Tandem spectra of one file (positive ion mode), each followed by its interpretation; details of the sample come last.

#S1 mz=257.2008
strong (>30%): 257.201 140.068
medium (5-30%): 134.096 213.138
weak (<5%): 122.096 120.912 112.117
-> Fragments with one fitting formula: 134.096 C9H12N+, 122.096 C8H12N+. tR 295 s.

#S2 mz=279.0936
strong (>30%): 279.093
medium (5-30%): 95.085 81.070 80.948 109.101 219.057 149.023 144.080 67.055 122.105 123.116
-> Composition C18H16OP+; not identified further. tR 286 s.

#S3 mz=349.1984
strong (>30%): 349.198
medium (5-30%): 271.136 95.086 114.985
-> Tentative composition C18H30NaO5+. This scan alone may not settle the call. tR 275 s.

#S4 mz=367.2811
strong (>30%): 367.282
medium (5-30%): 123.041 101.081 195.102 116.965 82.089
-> Tentative composition C20H40NaO4+. tR 274 s.

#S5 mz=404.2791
strong (>30%): 404.279 [precursor] 386.268 [C24H36NO3+ (H2O lost)]
medium (5-30%): 272.202 [C18H26NO+] 369.920
-> Tentative composition C24H38NO4+. (p = 0.87). tR 276 s.

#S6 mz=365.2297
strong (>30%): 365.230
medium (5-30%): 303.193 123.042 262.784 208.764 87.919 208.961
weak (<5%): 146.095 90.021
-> Tentative composition C19H34NaO5+. This scan alone may not settle the call. tR 275 s.

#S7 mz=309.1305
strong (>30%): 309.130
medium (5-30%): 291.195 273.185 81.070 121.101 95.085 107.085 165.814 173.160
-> Tentative composition C14H22NaO6+. This scan alone may not settle the call. tR 289 s.

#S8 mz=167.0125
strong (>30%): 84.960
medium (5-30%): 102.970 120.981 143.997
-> Likely inorganic or metal-containing ion. (p = 0.80). tR 294 s.

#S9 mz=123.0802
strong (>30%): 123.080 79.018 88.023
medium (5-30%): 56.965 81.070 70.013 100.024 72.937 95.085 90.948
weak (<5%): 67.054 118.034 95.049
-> Likely formula C8H10O ([M+H]+, ion C8H11O+). tR 283 s.

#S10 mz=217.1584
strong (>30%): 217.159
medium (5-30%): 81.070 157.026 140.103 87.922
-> Composition C15H21O+; not identified further. tR 277 s.

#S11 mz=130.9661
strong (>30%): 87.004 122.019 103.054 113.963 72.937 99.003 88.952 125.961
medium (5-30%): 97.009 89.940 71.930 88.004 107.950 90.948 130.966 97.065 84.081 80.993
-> Likely iron adduct ion: FeC2H5NO2+. (p = 0.97). tR 285 s.

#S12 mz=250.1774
strong (>30%): 250.177 [precursor]
medium (5-30%): 93.070 [C7H9+] 193.083 121.101 [C9H13+] 81.070 [C6H9+] 107.086 [C8H11+] 111.045 [C6H7O2+]
weak (<5%): 109.101 [C8H13+] 193.120 [C10H18NaO2+ (C3H7N lost)] 182.131 95.049 [C6H7O+]
-> [M+Na]+ of C13H25NO2; a weak lead is 13-aminotridec-8-enoic acid, NCCCCC=CCCCCCCC(=O)O or something close to it. Likely class: Fatty Acyls. Another ion of the same compound would help confirm this. (p = 0.62). tR 278 s.

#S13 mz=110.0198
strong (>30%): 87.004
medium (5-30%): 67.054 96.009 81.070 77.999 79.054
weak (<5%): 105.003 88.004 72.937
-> No annotation. tR 293 s.

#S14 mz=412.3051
strong (>30%): 144.102 [C7H14NO2+] 118.086 [C5H12NO2+]
medium (5-30%): 126.091 [C7H12NO+] 412.304 [precursor] 123.041 98.097 [C6H12N+] 352.248 [C20H34NO4+ (C3H8O lost)] 85.892 140.095 216.057
-> Likely formula C23H41NO5 ([M+H]+, ion C23H42NO5+). This scan alone may not settle the call. (p = 0.77). tR 277 s.

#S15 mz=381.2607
strong (>30%): 381.261 [precursor]
medium (5-30%): 209.078 [C9H14NaO4+] 123.041 [C5H8NaO2+] 363.250 [C20H36NaO4+ (H2O lost)] 236.997 134.896
weak (<5%): 133.850 69.048 52.059
-> Tentative composition C20H38NaO5+. This scan alone may not settle the call. (p = 0.84). tR 280 s.

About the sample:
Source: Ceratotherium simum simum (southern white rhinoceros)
Acquired on: Q Exactive
Study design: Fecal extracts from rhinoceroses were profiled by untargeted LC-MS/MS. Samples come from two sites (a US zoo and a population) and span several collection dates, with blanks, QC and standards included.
Run details: sex: female; latitude and longitude as deposited: 32.88 N, 117.23 W; extract: methanol-water (1:1); setting: zoo; method: C18 reverse phase, positive ESI, Q Exactive; material: feces; health: healthy
Data set: SD Zoo - Rhino fecal samples 2019
